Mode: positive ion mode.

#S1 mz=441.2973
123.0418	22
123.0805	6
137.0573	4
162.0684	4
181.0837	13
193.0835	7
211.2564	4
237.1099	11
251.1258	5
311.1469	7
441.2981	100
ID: Best ion formula, uncertain: C26H42NaO4+. RT = 8.9 min.
Peaks:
  123.0418 = C5H8NaO2+
  123.0805 = C8H11O+
  137.0573 = C6H10NaO2+
  162.0684 = C10H10O2+•
  181.0837 = C8H14NaO3+
  193.0835 = C9H14NaO3+
  237.1099 = C11H18NaO4+
  251.1258 = C12H20NaO4+ (loss of C14H22)
  441.2981 = C26H42NaO4+ precursor

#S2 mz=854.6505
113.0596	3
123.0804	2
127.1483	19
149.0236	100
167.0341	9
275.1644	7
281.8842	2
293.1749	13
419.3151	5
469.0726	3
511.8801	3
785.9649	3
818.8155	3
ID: Best ion formula, uncertain: C52H88NO8+. Another ion of the same compound would help confirm this. RT = 8.9 min.
Peaks:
  127.1483 = C9H19+
  149.0236 = C8H5O3+
  167.0341 = C8H7O4+
  275.1644 = C17H23O3+
  293.1749 = C17H25O4+
  419.3151 = C26H43O4+

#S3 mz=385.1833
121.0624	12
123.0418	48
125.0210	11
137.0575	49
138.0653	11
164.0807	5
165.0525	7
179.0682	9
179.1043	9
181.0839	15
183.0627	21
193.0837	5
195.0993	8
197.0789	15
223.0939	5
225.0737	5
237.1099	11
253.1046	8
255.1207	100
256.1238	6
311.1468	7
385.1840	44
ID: Best ion formula, uncertain: C17H30NaO8+. RT = 9.7 min.
Peaks:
  121.0624 = C6H10NaO+
  123.0418 = C5H8NaO2+
  125.0210 = C4H6NaO3+
  137.0575 = C6H10NaO2+
  165.0525 = C7H10NaO3+
  179.0682 = C8H12NaO3+
  179.1043 = C9H16NaO2+
  181.0839 = C8H14NaO3+
  183.0627 = C7H12NaO4+
  193.0837 = C9H14NaO3+ (loss of C8H16O5)
  195.0993 = C9H16NaO3+ (loss of C8H14O5)
  197.0789 = C8H14NaO4+ (loss of C9H16O4)
  223.0939 = C10H16NaO4+ (loss of C7H14O4)
  225.0737 = C9H14NaO5+ (loss of C8H16O3)
  237.1099 = C11H18NaO4+ (loss of C6H12O4)
  253.1046 = C11H18NaO5+ (loss of C6H12O3)
  255.1207 = C11H20NaO5+ (loss of C6H10O3)
  311.1468 = C14H24NaO6+ (loss of C3H6O2)
  385.1840 = C17H30NaO8+ precursor

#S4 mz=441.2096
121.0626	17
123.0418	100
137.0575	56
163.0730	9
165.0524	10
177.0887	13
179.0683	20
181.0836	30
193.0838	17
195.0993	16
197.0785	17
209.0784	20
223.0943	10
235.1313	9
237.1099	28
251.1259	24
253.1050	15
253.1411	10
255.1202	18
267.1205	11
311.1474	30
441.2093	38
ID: Likely formula C20H34O9 ([M+Na]+, ion C20H34NaO9+). RT = 10.5 min.
Peaks:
  121.0626 = C6H10NaO+
  123.0418 = C5H8NaO2+
  137.0575 = C6H10NaO2+
  163.0730 = C8H12NaO2+
  165.0524 = C7H10NaO3+
  177.0887 = C9H14NaO2+
  179.0683 = C8H12NaO3+
  181.0836 = C8H14NaO3+
  193.0838 = C9H14NaO3+
  195.0993 = C9H16NaO3+
  197.0785 = C8H14NaO4+
  209.0784 = C9H14NaO4+
  223.0943 = C10H16NaO4+
  235.1313 = C12H20NaO3+
  237.1099 = C11H18NaO4+
  251.1259 = C12H20NaO4+ (loss of C8H14O5)
  253.1050 = C11H18NaO5+ (loss of C9H16O4)
  253.1411 = C12H22NaO4+ (loss of C8H12O5)
  255.1202 = C11H20NaO5+ (loss of C9H14O4)
  267.1205 = C12H20NaO5+ (loss of C8H14O4)
  441.2093 = C20H34NaO9+ precursor

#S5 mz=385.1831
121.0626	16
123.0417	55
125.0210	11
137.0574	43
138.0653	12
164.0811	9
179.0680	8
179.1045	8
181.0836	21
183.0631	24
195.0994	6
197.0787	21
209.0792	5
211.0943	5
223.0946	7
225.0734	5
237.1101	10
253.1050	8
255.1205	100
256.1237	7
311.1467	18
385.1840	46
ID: Best ion formula, uncertain: C17H30NaO8+. RT = 10.5 min.
Peaks:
  121.0626 = C6H10NaO+
  123.0417 = C5H8NaO2+
  125.0210 = C4H6NaO3+
  137.0574 = C6H10NaO2+
  179.0680 = C8H12NaO3+
  179.1045 = C9H16NaO2+
  181.0836 = C8H14NaO3+
  183.0631 = C7H12NaO4+
  195.0994 = C9H16NaO3+ (loss of C8H14O5)
  197.0787 = C8H14NaO4+ (loss of C9H16O4)
  209.0792 = C9H14NaO4+ (loss of C8H16O4)
  211.0943 = C9H16NaO4+ (loss of C8H14O4)
  223.0946 = C10H16NaO4+ (loss of C7H14O4)
  225.0734 = C9H14NaO5+ (loss of C8H16O3)
  237.1101 = C11H18NaO4+ (loss of C6H12O4)
  253.1050 = C11H18NaO5+ (loss of C6H12O3)
  255.1205 = C11H20NaO5+ (loss of C6H10O3)
  311.1467 = C14H24NaO6+ (loss of C3H6O2)
  385.1840 = C17H30NaO8+ precursor

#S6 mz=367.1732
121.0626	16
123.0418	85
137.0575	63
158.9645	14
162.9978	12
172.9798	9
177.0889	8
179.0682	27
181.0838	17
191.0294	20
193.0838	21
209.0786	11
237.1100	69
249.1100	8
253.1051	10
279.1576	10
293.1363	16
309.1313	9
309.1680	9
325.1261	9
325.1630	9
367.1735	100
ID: Likely formula C17H28O7 ([M+Na]+, ion C17H28NaO7+). RT = 10.7 min.
Peaks:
  121.0626 = C6H10NaO+
  123.0418 = C5H8NaO2+
  137.0575 = C6H10NaO2+
  177.0889 = C9H14NaO2+ (loss of C8H14O5)
  179.0682 = C8H12NaO3+ (loss of C9H16O4)
  181.0838 = C8H14NaO3+ (loss of C9H14O4)
  193.0838 = C9H14NaO3+ (loss of C8H14O4)
  209.0786 = C9H14NaO4+ (loss of C8H14O3)
  237.1100 = C11H18NaO4+ (loss of C6H10O3)
  249.1100 = C12H18NaO4+ (loss of C5H10O3)
  253.1051 = C11H18NaO5+ (loss of C6H10O2)
  293.1363 = C14H22NaO5+ (loss of C3H6O2)
  309.1313 = C14H22NaO6+ (loss of C3H6O)
  325.1261 = C14H22NaO7+ (loss of C3H6)
  325.1630 = C15H26NaO6+ (loss of C2H2O)
  367.1735 = C17H28NaO7+ precursor

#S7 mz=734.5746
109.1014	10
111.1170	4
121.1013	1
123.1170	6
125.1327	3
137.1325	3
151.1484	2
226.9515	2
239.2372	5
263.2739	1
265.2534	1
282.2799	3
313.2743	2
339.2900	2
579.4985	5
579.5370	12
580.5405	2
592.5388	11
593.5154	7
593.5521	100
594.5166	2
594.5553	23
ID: Small ions: 123.1170 C9H15+, 109.1014 C8H13+. RT = 10.8 min

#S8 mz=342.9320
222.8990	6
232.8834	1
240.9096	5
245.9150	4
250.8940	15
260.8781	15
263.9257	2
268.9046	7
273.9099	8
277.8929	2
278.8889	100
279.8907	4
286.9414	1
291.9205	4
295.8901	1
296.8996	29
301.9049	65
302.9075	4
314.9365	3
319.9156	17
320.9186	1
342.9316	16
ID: Likely inorganic or metal-containing ion. RT = 11.0 min

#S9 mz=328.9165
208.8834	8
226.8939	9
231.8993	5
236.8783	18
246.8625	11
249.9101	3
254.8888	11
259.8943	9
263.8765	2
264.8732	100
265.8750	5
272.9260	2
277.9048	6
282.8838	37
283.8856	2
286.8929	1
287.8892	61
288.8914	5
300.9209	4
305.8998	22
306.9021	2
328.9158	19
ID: Likely inorganic or metal-containing ion. RT = 11.0 min

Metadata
Source: Streptomyces sp.
Mass spectrometer: Q Exactive
Study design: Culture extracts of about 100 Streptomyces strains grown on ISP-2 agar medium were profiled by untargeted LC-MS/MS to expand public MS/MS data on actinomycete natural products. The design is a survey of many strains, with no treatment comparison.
Extract: methanol
Time: 14 days
Method: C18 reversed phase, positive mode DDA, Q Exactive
Medium: ISP-2 agar
Material: culture extract
Title: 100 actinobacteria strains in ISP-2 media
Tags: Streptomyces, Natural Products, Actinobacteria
